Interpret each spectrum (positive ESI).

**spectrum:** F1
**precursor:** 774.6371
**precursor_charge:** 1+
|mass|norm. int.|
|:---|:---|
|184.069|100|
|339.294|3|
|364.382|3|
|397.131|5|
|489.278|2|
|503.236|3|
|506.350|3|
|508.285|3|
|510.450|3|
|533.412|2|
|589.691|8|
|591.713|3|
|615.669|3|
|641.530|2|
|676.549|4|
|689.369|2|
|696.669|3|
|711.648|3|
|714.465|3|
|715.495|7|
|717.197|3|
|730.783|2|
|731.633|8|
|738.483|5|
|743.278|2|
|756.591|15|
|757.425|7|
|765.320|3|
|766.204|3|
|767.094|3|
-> Tentative composition C44H89NO7P+. Retention 29.3 min.

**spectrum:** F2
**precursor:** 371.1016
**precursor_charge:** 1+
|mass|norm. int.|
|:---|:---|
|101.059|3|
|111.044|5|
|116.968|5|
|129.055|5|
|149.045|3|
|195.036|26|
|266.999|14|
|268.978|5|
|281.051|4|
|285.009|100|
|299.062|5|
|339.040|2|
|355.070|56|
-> Likely siloxane background ion. Estimated probability 0.95. Retention 28.2 min.

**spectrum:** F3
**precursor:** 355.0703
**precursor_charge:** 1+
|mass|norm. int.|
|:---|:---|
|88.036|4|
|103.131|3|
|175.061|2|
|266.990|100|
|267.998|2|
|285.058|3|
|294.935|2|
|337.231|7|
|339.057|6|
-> Likely siloxane background ion. This scan alone may not settle the call. Estimated probability 0.93. Retention 30.5 min.

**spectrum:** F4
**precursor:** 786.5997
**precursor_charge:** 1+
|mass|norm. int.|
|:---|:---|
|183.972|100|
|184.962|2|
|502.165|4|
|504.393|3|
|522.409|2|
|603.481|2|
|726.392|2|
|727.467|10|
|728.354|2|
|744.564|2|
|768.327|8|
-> Tentative composition C44H85NO8P+. Much of the strong signal is not assigned to this ion. Retention 30.0 min.

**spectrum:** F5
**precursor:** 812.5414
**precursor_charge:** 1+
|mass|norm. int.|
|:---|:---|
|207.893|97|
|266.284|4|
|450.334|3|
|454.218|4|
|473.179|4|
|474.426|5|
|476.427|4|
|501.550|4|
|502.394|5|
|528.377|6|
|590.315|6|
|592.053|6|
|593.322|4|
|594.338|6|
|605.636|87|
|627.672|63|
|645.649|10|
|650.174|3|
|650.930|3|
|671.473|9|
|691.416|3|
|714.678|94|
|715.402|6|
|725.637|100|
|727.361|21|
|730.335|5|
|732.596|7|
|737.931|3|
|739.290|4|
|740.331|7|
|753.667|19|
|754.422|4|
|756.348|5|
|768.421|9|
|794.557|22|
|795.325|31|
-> Tentative composition C42H80NNaO10P+. This ion alone may not settle the call. Much of the strong signal is not assigned to this ion. Retention 29.4 min.

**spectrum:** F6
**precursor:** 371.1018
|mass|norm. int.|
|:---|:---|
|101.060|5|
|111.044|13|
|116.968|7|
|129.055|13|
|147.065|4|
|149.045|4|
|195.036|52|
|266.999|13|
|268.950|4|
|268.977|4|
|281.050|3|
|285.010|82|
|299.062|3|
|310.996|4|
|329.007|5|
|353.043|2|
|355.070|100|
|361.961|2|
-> Likely siloxane background ion. Estimated probability 0.95. Retention 30.4 min.

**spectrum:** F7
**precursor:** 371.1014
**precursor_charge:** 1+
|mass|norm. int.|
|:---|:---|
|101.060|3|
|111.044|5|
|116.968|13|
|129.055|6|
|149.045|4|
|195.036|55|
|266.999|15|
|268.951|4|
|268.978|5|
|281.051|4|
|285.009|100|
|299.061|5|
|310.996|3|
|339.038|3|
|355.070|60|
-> Likely siloxane background ion. Estimated probability 0.95. Retention 29.3 min.

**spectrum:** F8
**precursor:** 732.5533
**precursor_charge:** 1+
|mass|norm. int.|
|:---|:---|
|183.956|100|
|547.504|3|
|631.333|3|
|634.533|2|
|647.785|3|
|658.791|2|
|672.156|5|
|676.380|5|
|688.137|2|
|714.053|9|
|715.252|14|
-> Tentative composition C40H79NO8P+. Class: Glycerophospholipids. Estimated probability 0.61. Retention 28.4 min.

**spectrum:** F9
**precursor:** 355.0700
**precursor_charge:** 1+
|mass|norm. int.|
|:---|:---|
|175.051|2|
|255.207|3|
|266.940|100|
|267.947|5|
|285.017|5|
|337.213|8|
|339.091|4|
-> Likely siloxane background ion. This scan alone may not settle the call. Estimated probability 0.93. Retention 29.3 min.

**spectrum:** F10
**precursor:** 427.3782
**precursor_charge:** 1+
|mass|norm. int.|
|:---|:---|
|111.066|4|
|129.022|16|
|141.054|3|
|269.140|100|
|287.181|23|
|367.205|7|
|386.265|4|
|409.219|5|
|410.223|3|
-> Ion formula C26H51O4+; adduct and structure open. This scan alone may not settle the call. Much of the strong signal is not assigned to this ion. Retention 30.4 min.

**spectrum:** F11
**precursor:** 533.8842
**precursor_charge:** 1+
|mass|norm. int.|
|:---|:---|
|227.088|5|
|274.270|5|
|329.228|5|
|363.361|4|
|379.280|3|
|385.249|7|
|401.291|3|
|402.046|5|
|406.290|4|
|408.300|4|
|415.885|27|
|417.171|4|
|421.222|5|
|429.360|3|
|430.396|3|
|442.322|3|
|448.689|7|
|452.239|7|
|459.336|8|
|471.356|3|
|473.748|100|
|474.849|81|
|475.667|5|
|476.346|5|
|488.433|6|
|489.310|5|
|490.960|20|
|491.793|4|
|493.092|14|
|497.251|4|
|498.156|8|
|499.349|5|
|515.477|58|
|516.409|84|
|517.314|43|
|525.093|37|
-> Likely inorganic or metal-containing ion. This scan alone may not settle the call. Estimated probability 0.78. Retention 30.3 min.

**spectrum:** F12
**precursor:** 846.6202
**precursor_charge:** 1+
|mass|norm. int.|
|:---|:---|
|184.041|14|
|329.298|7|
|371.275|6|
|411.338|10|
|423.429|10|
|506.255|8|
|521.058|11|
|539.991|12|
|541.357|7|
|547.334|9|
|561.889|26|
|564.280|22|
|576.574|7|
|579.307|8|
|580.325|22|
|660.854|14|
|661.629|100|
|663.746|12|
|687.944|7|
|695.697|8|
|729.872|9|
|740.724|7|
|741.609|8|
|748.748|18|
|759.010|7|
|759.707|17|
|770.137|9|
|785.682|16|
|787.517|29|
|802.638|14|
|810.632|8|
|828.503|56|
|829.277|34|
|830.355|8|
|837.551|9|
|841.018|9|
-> Tentative composition C46H89NO10P+. This scan alone may not settle the call. Retention 29.5 min.

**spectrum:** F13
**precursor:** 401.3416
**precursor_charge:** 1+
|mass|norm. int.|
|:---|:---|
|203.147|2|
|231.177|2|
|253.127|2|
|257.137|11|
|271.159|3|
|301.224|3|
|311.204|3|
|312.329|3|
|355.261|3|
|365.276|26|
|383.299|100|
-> Ion formula C27H45O2+; adduct and structure open. This scan alone may not settle the call. Much of the strong signal is not assigned to this ion. Retention 28.8 min.

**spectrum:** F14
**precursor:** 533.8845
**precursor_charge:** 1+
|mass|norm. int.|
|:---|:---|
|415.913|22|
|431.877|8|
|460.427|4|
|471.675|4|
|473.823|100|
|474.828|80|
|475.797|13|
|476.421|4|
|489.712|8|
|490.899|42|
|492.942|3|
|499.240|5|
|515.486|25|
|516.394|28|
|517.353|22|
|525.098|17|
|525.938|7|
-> Likely inorganic or metal-containing ion. Estimated probability 0.65. Retention 28.8 min.

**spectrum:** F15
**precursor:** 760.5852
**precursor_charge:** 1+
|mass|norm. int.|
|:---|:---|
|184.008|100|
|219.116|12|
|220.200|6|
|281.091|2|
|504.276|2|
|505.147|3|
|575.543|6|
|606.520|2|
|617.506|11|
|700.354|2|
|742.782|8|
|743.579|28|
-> Ion formula C42H83NO8P+; adduct and structure open. Retention 30.5 min.

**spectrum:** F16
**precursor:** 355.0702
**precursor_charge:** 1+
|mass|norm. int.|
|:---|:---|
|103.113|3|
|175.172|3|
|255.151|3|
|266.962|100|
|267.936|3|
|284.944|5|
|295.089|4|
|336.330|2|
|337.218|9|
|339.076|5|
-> Likely siloxane background ion. This scan alone may not settle the call. Estimated probability 0.93. Retention 28.2 min.

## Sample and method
Species: Homo sapiens
MS platform: LTQ Orbitrap Velos
Study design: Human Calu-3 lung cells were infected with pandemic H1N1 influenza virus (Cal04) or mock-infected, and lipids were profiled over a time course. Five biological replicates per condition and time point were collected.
This injection: time: 0 h; treatment: mock infection; extract: MPLEx chloroform/methanol, organic phase (lipids); material: cultured lung cells, lipid extract; method: lipidomics LC-MS/MS, positive mode, C18 column, LTQ Orbitrap Velos; strain: Calu-3
Project: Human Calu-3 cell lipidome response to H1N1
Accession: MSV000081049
